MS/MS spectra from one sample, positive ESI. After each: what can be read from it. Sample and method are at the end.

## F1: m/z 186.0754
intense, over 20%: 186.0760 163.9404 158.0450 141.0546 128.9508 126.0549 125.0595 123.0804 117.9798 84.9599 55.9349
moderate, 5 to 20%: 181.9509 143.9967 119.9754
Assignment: Ion formula C8H12NO4+; adduct and structure open. A better scan would help confirm this. RT 0.5 min.

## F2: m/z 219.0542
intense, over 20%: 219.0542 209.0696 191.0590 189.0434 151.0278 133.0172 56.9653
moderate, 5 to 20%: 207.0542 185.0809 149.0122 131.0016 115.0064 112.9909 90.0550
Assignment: Likely calcium adduct ion: CaC7H15O5+. RT 0.7 min.

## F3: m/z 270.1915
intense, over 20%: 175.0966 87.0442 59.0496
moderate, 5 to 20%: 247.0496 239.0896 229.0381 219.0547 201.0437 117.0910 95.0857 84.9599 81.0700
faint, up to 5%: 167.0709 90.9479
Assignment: Ion formula probably C11H28NO6+. RT 0.7 min.
Peaks: 175.0966 C8H15O4+ | 117.0910 C6H13O2+ | 95.0857 C7H11+ | 87.0442 C4H7O2+ | 81.0700 C6H9+ | 59.0496 C3H7O+

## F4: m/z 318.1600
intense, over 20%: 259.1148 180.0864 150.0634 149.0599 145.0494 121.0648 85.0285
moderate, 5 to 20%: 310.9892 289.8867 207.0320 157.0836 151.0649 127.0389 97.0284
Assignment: Fragments with one fitting formula: 121.0648 C8H9O+, 97.0284 C5H5O2+, 85.0285 C4H5O2+. RT 0.7 min.

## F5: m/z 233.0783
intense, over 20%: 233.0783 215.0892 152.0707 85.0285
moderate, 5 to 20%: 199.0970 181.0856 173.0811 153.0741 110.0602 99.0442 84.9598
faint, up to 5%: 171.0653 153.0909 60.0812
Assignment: Ion formula probably C11H14NaO4+. This spectrum alone may not be enough to confirm it. Some main peaks are unassigned, so the spectrum may be mixed. RT 0.6 min.

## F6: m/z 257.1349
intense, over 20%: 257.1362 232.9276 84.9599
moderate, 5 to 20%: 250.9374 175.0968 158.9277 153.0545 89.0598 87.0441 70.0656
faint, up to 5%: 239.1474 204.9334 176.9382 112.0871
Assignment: Fragments with one fitting formula: 112.0871 C5H10N3+, 89.0598 C4H9O2+, 87.0441 C4H7O2+. Possible markers: 89.0598 (polyethylene glycol unit). RT 0.6 min.

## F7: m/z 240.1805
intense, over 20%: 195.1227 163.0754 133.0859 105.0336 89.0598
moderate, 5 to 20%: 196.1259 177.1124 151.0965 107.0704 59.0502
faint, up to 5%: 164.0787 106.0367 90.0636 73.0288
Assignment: [M+NH4]+ of C10H22O5, probably 3,6,9,12-Tetraoxatetradecan-1-ol, CCOCCOCCOCCOCCO. RT 0.6 min.
Peaks: 195.1227 C8H19O5+ | 177.1124 C8H17O4+ | 151.0965 C6H15O4+ | 107.0704 C4H11O3+ | 89.0598 C4H9O2+ | 59.0502 C3H7O+
Candidates for C10H22O5 [M+NH4]+, with the chance of each: 3,6,9,12-Tetraoxatetradecan-1-ol, CCOCCOCCOCCOCCO: 0.71 | none of these: 0.29

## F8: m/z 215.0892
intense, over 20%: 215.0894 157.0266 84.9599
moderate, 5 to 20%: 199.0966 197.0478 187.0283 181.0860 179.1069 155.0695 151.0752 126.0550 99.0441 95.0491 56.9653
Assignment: Ion formula probably C8H16NaO5+. This spectrum alone may not be enough to confirm it. RT 0.7 min.

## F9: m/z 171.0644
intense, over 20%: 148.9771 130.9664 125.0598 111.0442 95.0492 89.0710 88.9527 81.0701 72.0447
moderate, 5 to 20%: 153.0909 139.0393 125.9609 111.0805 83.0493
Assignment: Ion formula C8H11O4+; adduct and structure open. Possibly formed in the source. RT 0.6 min.

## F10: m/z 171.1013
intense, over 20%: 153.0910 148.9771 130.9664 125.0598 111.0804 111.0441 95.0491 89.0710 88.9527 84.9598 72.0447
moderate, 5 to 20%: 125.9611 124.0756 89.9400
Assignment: C9H15O3+; most likely C9H14O3 as [M+H]+. No structure assigned. Some main peaks are unassigned, so the spectrum may be mixed. RT 0.7 min.

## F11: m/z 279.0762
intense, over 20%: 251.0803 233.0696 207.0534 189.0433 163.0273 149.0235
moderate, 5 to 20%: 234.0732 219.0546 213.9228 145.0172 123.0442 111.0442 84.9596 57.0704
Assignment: Losses from the precursor: CO to 251.0803, C2H4O2 to 219.0546. Fragments with one fitting formula: 123.0442 C7H7O2+, 111.0442 C6H7O2+, 57.0704 C4H9+. RT 0.6 min.

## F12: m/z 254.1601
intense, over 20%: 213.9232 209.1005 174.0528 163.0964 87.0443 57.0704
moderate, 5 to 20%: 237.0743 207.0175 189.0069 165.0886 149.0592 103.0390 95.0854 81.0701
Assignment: C10H24NO6+; most likely C10H20O6 as [M+NH4]+. No structure assigned. RT 0.6 min.
Peaks: 163.0964 C7H15O4+ | 103.0390 C4H7O3+ | 95.0854 C7H11+ | 87.0443 C4H7O2+ | 81.0701 C6H9+ | 57.0704 C4H9+

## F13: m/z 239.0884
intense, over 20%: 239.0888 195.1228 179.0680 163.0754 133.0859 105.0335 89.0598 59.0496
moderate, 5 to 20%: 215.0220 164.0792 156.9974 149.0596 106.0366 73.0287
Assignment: Ion formula probably C10H16NaO5+. A better scan would help confirm this. RT 0.7 min.
Peaks: 239.0888 precursor | 179.0680 C8H12NaO3+ | 163.0754 C10H11O2+ | 149.0596 C9H9O2+ | 133.0859 C6H13O3+ | 105.0335 C7H5O+ | 89.0598 C4H9O2+ | 73.0287 C3H5O2+ | 59.0496 C3H7O+

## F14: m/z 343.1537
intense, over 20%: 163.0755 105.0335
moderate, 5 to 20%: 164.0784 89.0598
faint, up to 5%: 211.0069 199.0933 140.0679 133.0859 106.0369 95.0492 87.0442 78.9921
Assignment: Tentatively Di(propylene glycol) dibenzoate, CC(COCC(C)OC(=O)c1ccccc1)OC(=O)c1ccccc1 (C20H22O5, [M+H]+). RT 0.6 min.
Peaks: 163.0755 C10H11O2+ | 105.0335 C7H5O+
Candidates for C20H22O5 [M+H]+, with the chance of each: Di(propylene glycol) dibenzoate, CC(COCC(C)OC(=O)c1ccccc1)OC(=O)c1ccccc1: 0.61 | 2-(2-benzoyloxypropoxy)propyl benzoate, CC(COC(=O)c1ccccc1)OCC(C)OC(=O)c1ccccc1: 0.11 | 3-(3-benzoyloxypropoxy)propyl benzoate, O=C(OCCCOCCCOC(=O)c1ccccc1)c1ccccc1: 0.10 | 2-(1-benzoyloxypropan-2-yloxy)propyl benzoate, CC(COC(=O)c1ccccc1)OC(C)COC(=O)c1ccccc1: 0.09 | none of these: 0.09

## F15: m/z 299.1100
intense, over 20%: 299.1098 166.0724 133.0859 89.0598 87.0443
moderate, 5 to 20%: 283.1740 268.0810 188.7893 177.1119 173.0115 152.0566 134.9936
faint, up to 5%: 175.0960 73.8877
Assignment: Ion formula probably C12H20NaO7+. A better scan would help confirm this. RT 0.6 min.
Peaks: 299.1098 precursor | 177.1119 C8H17O4+ | 175.0960 C8H15O4+ | 133.0859 C6H13O3+ | 89.0598 C4H9O2+ | 87.0443 C4H7O2+
Candidates for C12H20O7 [M+Na]+, with the chance of each: Triethyl citrate, CCOC(=O)CC(O)(CC(=O)OCC)C(=O)OCC: 0.24 | 3R-[3R-(3R-Hydroxybutyryloxy)-butyryloxy)buteric acid, CC(O)CC(=O)OC(C)CC(=O)OC(C)CC(=O)O: 0.03 | none of these: 0.73

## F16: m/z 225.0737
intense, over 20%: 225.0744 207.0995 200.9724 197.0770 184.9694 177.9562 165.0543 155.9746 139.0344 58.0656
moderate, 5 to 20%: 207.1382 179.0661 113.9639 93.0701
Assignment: Ion formula probably C9H14NaO5+. A better scan would help confirm this. RT 0.7 min.

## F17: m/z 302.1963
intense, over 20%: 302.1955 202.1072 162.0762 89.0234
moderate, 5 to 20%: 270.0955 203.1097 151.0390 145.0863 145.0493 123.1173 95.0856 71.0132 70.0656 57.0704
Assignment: Ion formula probably C15H28NO5+. A better scan would help confirm this. RT 0.6 min.
Peaks: 302.1955 precursor | 202.1072 C9H16NO4+ | 162.0762 C6H12NO4+ | 151.0390 C8H7O3+ | 145.0863 C7H13O3+ | 145.0493 C6H9O4+ | 123.1173 C9H15+ | 95.0856 C7H11+ | 89.0234 C3H5O3+ | 71.0132 C3H3O2+ | 70.0656 C4H8N+ | 57.0704 C4H9+

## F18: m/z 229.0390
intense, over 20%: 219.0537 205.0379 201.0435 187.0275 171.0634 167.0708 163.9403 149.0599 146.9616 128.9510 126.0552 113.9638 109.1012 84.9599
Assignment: Likely calcium adduct ion: CaC9H12NO2Na+. RT 0.7 min.

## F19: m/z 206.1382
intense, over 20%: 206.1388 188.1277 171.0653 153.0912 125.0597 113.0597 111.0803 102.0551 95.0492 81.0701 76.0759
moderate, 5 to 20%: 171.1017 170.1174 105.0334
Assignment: [M+H]+ of C9H19NO4; probably Dexpanthenol, CC(C)(CO)C(O)C(=O)NCCCO or a near isomer. RT 0.6 min.
Peaks: 206.1388 precursor | 188.1277 C9H18NO3+ | 171.1017 C9H15O3+ | 170.1174 C9H16NO2+ | 153.0912 C9H13O2+ | 125.0597 C7H9O2+ | 113.0597 C6H9O2+ | 111.0803 C7H11O+ | 105.0334 C7H5O+ | 102.0551 C4H8NO2+ | 95.0492 C6H7O+ | 81.0701 C6H9+ | 76.0759 C3H10NO+
Candidates for C9H19NO4 [M+H]+, with the chance of each: Dexpanthenol, CC(C)(CO)C(O)C(=O)NCCCO: 0.48 | 2,4-dihydroxy-N-(3-hydroxypropyl)-2,3-dimethylbutanamide, CC(CO)C(C)(O)C(=O)NCCCO: 0.04 | CC(C)(CO)C(O)C(=O)OCCCN (in silico): 0.03 | none of these: 0.45

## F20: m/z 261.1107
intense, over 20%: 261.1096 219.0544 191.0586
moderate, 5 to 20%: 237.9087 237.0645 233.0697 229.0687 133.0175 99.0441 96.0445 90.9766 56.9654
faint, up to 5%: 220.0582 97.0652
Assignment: Likely calcium adduct ion: CaC7H22N2O4Na+. RT 0.6 min.

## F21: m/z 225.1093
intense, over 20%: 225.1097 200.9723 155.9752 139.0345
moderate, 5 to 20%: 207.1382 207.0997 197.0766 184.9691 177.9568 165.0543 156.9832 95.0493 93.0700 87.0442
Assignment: C10H18NaO4+; most likely C10H18O4 as [M+Na]+. No structure assigned. RT 0.7 min.

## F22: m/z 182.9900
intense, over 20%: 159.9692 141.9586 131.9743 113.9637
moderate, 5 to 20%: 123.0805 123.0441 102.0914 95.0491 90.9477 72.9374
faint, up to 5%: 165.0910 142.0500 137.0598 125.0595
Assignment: Reads as inorganic or metal-containing ion. A better scan would help confirm this. RT 0.7 min.

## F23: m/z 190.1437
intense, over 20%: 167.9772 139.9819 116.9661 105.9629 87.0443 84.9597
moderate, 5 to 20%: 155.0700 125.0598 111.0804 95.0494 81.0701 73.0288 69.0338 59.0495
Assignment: C9H20NO3+; most likely C9H16O3 as [M+NH4]+. No structure assigned. Some main peaks are unassigned, so the spectrum may be mixed. RT 0.6 min.

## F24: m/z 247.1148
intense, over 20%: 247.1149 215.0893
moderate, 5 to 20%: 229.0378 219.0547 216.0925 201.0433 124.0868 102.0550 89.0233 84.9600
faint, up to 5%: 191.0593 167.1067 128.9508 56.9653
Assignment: Ion formula probably C9H20NaO6+. A better scan would help confirm this. RT 0.7 min.
Peaks: 247.1149 precursor | 215.0893 C8H16NaO5+ | 89.0233 C3H5O3+

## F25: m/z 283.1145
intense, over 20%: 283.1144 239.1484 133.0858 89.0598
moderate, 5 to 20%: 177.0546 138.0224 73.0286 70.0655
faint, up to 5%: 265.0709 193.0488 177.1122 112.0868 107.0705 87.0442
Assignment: Fragments with one fitting formula: 133.0858 C6H13O3+, 112.0868 C5H10N3+, 107.0705 C4H11O3+, 89.0598 C4H9O2+, 87.0442 C4H7O2+, 73.0286 C3H5O2+, 70.0655 C4H8N+. Possible markers: 133.0858 (polyethylene glycol unit), 89.0598 (polyethylene glycol unit). RT 0.6 min.

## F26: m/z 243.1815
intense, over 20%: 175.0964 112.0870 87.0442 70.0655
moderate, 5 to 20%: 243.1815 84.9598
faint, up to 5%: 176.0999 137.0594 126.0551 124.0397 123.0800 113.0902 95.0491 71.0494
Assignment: Fragments with one fitting formula: 112.0870 C5H10N3+, 70.0655 C4H8N+. Possible markers: 70.0655 (proline immonium). Ranked ion formulas (unconfirmed): C11H23N4O2+, score 0.29. RT 0.7 min.

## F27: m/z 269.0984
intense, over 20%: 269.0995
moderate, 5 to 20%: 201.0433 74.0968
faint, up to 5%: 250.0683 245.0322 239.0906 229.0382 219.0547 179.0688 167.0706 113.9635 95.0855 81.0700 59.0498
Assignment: Ion formula probably C11H18NaO6+. A better scan would help confirm this. RT 0.6 min.

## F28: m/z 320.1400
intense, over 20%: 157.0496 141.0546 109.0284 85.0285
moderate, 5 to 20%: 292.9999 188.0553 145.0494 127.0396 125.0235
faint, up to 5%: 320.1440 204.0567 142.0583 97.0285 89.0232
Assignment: Fragments with one fitting formula: 109.0284 C6H5O2+, 85.0285 C4H5O2+. RT 0.6 min.

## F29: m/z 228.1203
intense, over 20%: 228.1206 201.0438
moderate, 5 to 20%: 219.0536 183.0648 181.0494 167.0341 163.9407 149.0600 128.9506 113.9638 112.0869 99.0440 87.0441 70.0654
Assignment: Ion formula probably C9H19NNaO4+. A better scan would help confirm this. RT 0.6 min.

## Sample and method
Organism or sample type: Homo sapiens
Mass spectrometer: Q Exactive
Study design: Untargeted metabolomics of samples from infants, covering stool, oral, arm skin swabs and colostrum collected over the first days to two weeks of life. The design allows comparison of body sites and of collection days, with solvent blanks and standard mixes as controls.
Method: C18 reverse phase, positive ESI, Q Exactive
Material: oral cavity swab
Time: day 4
Extract: ethanol-water (9:1)
Keywords: SEED, untargeted metabolomics, fecal
Accession: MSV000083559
